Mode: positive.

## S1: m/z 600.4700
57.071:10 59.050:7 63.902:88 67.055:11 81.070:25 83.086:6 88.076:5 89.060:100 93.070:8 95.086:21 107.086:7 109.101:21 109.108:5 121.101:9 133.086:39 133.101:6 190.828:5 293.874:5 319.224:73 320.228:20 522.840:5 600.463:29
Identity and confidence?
By mass alone: 133.101 C10H13+, 133.086 C6H13O3+, 109.101 C8H13+, 107.086 C8H11+, 95.086 C7H11+, 93.070 C7H9+, 89.060 C4H9O2+, 83.086 C6H11+, 81.070 C6H9+, 67.055 C5H7+, 59.050 C3H7O+, 57.071 C4H9+. Possible markers: 133.086 (polyethylene glycol unit), 89.060 (polyethylene glycol unit). No formula scored well. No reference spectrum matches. Elutes at 8.7 min.

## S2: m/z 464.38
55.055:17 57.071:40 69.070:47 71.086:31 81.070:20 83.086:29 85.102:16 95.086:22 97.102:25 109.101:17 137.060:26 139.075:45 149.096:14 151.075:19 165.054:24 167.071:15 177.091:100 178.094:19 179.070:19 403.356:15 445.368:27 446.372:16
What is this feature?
The ion is C29H51O4+. What was isolated is the M+1 isotope of that ion. Estimated probability 0.96. Elutes at 8.9 min.

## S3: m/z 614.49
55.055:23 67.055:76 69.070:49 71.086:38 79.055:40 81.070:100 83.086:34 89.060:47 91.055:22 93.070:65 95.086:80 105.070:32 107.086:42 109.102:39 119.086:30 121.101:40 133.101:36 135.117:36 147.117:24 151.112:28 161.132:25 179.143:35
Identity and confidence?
By mass alone: 161.132 C12H17+, 151.112 C10H15O+, 147.117 C11H15+, 135.117 C10H15+, 133.101 C10H13+, 119.086 C9H11+, 109.102 C8H13+, 107.086 C8H11+, 105.070 C8H9+, 95.086 C7H11+, 93.070 C7H9+, 91.055 C7H7+, 89.060 C4H9O2+, 83.086 C6H11+, 81.070 C6H9+, 79.055 C6H7+, 71.086 C5H11+, 69.070 C5H9+, 67.055 C5H7+, 55.055 C4H7+. Possible markers: 91.055 (benzyl or tropylium), 89.060 (polyethylene glycol unit). No formula scored well. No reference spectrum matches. Elutes at 8.9 min.

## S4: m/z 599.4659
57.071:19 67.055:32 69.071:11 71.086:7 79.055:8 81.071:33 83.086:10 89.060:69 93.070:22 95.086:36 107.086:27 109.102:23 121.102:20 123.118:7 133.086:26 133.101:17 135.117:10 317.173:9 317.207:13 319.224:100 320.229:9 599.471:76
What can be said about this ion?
By mass alone: 135.117 C10H15+, 133.101 C10H13+, 133.086 C6H13O3+, 123.118 C9H15+, 109.102 C8H13+, 107.086 C8H11+, 95.086 C7H11+, 93.070 C7H9+, 89.060 C4H9O2+, 83.086 C6H11+, 81.071 C6H9+, 79.055 C6H7+, 71.086 C5H11+, 69.071 C5H9+, 67.055 C5H7+, 57.071 C4H9+. Possible markers: 133.086 (polyethylene glycol unit), 89.060 (polyethylene glycol unit). No formula scored well. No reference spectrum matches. Elutes at 8.7 min.

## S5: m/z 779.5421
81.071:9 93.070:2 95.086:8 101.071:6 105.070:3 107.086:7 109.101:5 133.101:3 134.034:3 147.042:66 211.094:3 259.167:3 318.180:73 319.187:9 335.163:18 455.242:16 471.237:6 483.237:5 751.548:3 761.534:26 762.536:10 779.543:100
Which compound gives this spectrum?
By mass alone: 109.101 C8H13+, 107.086 C8H11+, 101.071 C4H9N2O+, 95.086 C7H11+, 81.071 C6H9+. No formula scored well. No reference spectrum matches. Elutes at 8.8 min.

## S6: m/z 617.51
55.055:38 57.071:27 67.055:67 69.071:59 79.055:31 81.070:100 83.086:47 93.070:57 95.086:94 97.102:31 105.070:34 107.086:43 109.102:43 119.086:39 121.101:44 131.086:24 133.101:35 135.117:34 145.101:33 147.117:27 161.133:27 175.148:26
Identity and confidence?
By mass alone: 161.133 C12H17+, 147.117 C11H15+, 145.101 C11H13+, 135.117 C10H15+, 133.101 C10H13+, 131.086 C10H11+, 119.086 C9H11+, 109.102 C8H13+, 107.086 C8H11+, 105.070 C8H9+, 97.102 C7H13+, 95.086 C7H11+, 93.070 C7H9+, 83.086 C6H11+, 81.070 C6H9+, 79.055 C6H7+, 69.071 C5H9+, 67.055 C5H7+, 57.071 C4H9+, 55.055 C4H7+. No formula scored well. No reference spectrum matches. Elutes at 8.8 min.

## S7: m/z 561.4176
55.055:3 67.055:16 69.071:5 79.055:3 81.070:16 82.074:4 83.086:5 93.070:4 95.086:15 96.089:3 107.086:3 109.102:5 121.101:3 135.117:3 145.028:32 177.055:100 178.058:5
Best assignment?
By mass alone: 109.102 C8H13+, 95.086 C7H11+, 83.086 C6H11+, 81.070 C6H9+, 69.071 C5H9+, 67.055 C5H7+. No formula scored well. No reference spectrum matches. Elutes at 8.7 min.

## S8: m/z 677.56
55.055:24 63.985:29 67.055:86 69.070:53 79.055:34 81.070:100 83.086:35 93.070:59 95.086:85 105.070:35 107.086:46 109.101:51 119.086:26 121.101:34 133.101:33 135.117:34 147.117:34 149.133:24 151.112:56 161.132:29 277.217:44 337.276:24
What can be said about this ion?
By mass alone: 161.132 C12H17+, 149.133 C11H17+, 147.117 C11H15+, 135.117 C10H15+, 133.101 C10H13+, 119.086 C9H11+, 109.101 C8H13+, 107.086 C8H11+, 105.070 C8H9+, 95.086 C7H11+, 93.070 C7H9+, 83.086 C6H11+, 81.070 C6H9+, 79.055 C6H7+, 69.070 C5H9+, 67.055 C5H7+, 55.055 C4H7+. No formula scored well. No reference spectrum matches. Elutes at 8.9 min.

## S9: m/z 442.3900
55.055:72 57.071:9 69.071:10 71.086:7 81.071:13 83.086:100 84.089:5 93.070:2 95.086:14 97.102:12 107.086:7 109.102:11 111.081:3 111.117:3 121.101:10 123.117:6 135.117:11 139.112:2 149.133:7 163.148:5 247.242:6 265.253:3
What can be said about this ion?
By mass alone: 149.133 C11H17+, 135.117 C10H15+, 123.117 C9H15+, 109.102 C8H13+, 107.086 C8H11+, 97.102 C7H13+, 95.086 C7H11+, 83.086 C6H11+, 81.071 C6H9+, 71.086 C5H11+, 69.071 C5H9+, 57.071 C4H9+, 55.055 C4H7+. No formula scored well. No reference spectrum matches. Elutes at 8.8 min.

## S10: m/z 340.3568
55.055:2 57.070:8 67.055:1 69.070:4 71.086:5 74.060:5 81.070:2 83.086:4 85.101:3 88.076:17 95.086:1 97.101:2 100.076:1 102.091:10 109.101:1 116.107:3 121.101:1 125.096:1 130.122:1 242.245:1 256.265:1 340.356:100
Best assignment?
By mass alone: 116.107 C6H14NO+, 109.101 C8H13+, 102.091 C5H12NO+, 97.101 C7H13+, 95.086 C7H11+, 88.076 C4H10NO+, 85.101 C6H13+, 83.086 C6H11+, 81.070 C6H9+, 74.060 C3H8NO+, 71.086 C5H11+, 69.070 C5H9+, 57.070 C4H9+, 55.055 C4H7+. No formula scored well. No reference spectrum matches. Elutes at 8.9 min.

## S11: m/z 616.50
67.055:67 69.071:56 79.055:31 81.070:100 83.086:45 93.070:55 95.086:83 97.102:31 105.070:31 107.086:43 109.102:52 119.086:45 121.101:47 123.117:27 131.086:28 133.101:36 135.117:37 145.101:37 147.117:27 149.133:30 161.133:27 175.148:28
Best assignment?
Ion formula probably C39H67O5+. Elutes at 8.8 min.

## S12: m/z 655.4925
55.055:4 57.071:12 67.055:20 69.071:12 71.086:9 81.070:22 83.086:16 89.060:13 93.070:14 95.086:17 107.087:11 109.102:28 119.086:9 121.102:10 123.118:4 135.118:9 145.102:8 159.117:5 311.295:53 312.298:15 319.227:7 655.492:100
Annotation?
By mass alone: 159.117 C12H15+, 145.102 C11H13+, 135.118 C10H15+, 123.118 C9H15+, 119.086 C9H11+, 109.102 C8H13+, 95.086 C7H11+, 93.070 C7H9+, 89.060 C4H9O2+, 83.086 C6H11+, 81.070 C6H9+, 67.055 C5H7+. Possible markers: 89.060 (polyethylene glycol unit). No formula scored well. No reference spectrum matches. Elutes at 8.8 min.

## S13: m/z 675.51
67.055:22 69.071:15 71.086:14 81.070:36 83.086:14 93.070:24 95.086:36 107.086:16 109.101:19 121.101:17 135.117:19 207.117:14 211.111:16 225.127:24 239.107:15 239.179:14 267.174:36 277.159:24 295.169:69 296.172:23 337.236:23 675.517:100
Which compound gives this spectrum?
By mass alone: 135.117 C10H15+, 109.101 C8H13+, 107.086 C8H11+, 95.086 C7H11+, 93.070 C7H9+, 83.086 C6H11+, 81.070 C6H9+, 71.086 C5H11+, 69.071 C5H9+, 67.055 C5H7+. No formula scored well. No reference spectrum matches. Elutes at 8.8 min.

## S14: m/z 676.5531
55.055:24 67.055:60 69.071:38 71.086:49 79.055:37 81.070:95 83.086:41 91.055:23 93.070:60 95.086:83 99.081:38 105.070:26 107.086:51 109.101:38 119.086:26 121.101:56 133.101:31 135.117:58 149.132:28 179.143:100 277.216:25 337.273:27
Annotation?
By mass alone: 149.132 C11H17+, 135.117 C10H15+, 133.101 C10H13+, 119.086 C9H11+, 109.101 C8H13+, 107.086 C8H11+, 105.070 C8H9+, 99.081 C6H11O+, 95.086 C7H11+, 93.070 C7H9+, 91.055 C7H7+, 83.086 C6H11+, 81.070 C6H9+, 79.055 C6H7+, 71.086 C5H11+, 69.071 C5H9+, 67.055 C5H7+, 55.055 C4H7+. Possible markers: 91.055 (benzyl or tropylium). No formula scored well. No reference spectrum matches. Elutes at 8.8 min.

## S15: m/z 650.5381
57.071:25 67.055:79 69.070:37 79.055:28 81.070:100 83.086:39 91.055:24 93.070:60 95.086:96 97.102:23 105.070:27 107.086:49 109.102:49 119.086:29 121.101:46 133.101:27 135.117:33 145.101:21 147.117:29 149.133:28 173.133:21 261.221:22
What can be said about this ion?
By mass alone: 173.133 C13H17+, 149.133 C11H17+, 147.117 C11H15+, 145.101 C11H13+, 135.117 C10H15+, 133.101 C10H13+, 119.086 C9H11+, 109.102 C8H13+, 107.086 C8H11+, 105.070 C8H9+, 97.102 C7H13+, 95.086 C7H11+, 93.070 C7H9+, 91.055 C7H7+, 83.086 C6H11+, 81.070 C6H9+, 79.055 C6H7+, 69.070 C5H9+, 67.055 C5H7+, 57.071 C4H9+. Possible markers: 91.055 (benzyl or tropylium). No formula scored well. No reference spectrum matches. Elutes at 8.8 min.

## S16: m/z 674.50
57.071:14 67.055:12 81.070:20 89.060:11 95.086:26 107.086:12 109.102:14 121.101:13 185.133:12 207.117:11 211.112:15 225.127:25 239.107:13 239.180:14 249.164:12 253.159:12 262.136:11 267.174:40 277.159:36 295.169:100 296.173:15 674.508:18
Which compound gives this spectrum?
By mass alone: 109.102 C8H13+, 107.086 C8H11+, 95.086 C7H11+, 89.060 C4H9O2+, 81.070 C6H9+, 67.055 C5H7+, 57.071 C4H9+. No formula scored well. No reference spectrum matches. Elutes at 8.8 min.

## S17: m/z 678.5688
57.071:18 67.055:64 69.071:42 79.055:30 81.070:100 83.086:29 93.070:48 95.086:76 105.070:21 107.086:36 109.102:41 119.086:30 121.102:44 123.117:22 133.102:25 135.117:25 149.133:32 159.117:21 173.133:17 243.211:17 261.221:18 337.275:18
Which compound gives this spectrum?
By mass alone: 173.133 C13H17+, 159.117 C12H15+, 149.133 C11H17+, 135.117 C10H15+, 133.102 C10H13+, 123.117 C9H15+, 119.086 C9H11+, 109.102 C8H13+, 107.086 C8H11+, 105.070 C8H9+, 95.086 C7H11+, 93.070 C7H9+, 83.086 C6H11+, 81.070 C6H9+, 79.055 C6H7+, 69.071 C5H9+, 67.055 C5H7+, 57.071 C4H9+. No formula scored well. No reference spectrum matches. Elutes at 8.8 min.

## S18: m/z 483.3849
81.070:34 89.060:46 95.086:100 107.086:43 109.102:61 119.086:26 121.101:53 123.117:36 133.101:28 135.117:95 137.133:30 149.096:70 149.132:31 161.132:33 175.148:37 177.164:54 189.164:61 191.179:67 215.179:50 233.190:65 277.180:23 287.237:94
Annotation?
By mass alone: 161.132 C12H17+, 149.132 C11H17+, 149.096 C10H13O+, 137.133 C10H17+, 135.117 C10H15+, 133.101 C10H13+, 123.117 C9H15+, 119.086 C9H11+, 109.102 C8H13+, 107.086 C8H11+, 95.086 C7H11+, 89.060 C4H9O2+, 81.070 C6H9+. Possible markers: 89.060 (polyethylene glycol unit). No formula scored well. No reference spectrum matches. Elutes at 8.7 min.

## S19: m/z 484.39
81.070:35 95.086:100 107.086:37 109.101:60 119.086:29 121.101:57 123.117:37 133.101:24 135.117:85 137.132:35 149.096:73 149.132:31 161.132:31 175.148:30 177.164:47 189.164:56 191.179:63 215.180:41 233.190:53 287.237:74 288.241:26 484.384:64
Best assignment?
By mass alone: 161.132 C12H17+, 149.132 C11H17+, 149.096 C10H13O+, 137.132 C10H17+, 135.117 C10H15+, 133.101 C10H13+, 123.117 C9H15+, 119.086 C9H11+, 109.101 C8H13+, 107.086 C8H11+, 95.086 C7H11+, 81.070 C6H9+. No formula scored well. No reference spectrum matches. Elutes at 8.7 min.

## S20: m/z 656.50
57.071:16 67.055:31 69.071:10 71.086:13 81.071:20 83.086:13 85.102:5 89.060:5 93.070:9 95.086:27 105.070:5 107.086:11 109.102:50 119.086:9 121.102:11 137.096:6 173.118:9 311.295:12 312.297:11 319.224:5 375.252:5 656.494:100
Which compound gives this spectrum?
By mass alone: 173.118 C9H17O3+, 137.096 C9H13O+, 119.086 C9H11+, 109.102 C8H13+, 107.086 C8H11+, 105.070 C8H9+, 95.086 C7H11+, 93.070 C7H9+, 89.060 C4H9O2+, 85.102 C6H13+, 83.086 C6H11+, 81.071 C6H9+, 71.086 C5H11+, 69.071 C5H9+, 67.055 C5H7+, 57.071 C4H9+. No formula scored well. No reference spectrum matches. Elutes at 8.8 min.

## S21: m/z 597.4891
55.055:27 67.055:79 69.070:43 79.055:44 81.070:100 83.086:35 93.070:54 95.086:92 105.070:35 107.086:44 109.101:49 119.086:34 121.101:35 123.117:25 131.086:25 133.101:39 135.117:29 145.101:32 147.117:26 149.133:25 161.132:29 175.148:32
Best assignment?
By mass alone: 161.132 C12H17+, 149.133 C11H17+, 147.117 C11H15+, 145.101 C11H13+, 135.117 C10H15+, 133.101 C10H13+, 131.086 C10H11+, 123.117 C9H15+, 119.086 C9H11+, 109.101 C8H13+, 107.086 C8H11+, 105.070 C8H9+, 95.086 C7H11+, 93.070 C7H9+, 83.086 C6H11+, 81.070 C6H9+, 79.055 C6H7+, 69.070 C5H9+, 67.055 C5H7+, 55.055 C4H7+. No formula scored well. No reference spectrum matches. Elutes at 8.8 min.

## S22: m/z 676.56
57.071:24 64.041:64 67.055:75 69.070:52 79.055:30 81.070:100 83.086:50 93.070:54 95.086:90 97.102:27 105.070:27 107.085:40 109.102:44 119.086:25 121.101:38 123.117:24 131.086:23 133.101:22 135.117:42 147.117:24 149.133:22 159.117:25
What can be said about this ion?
By mass alone: 159.117 C12H15+, 149.133 C11H17+, 147.117 C11H15+, 135.117 C10H15+, 133.101 C10H13+, 131.086 C10H11+, 123.117 C9H15+, 119.086 C9H11+, 109.102 C8H13+, 107.085 C8H11+, 105.070 C8H9+, 97.102 C7H13+, 95.086 C7H11+, 93.070 C7H9+, 83.086 C6H11+, 81.070 C6H9+, 79.055 C6H7+, 69.070 C5H9+, 67.055 C5H7+, 57.071 C4H9+. No formula scored well. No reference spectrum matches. Elutes at 8.8 min.

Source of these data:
Sample origin: Euphorbiaceae
Mass spectrometer: Q-Exactive Plus
Preparation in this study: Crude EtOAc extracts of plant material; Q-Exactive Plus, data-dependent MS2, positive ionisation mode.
Extract: ethyl acetate
Material: plant crude extract
Method: Q-Exactive Plus, ddMS2, positive mode
Setting: New Caledonia
Title: New Caledonian Euphorbiaceae part1
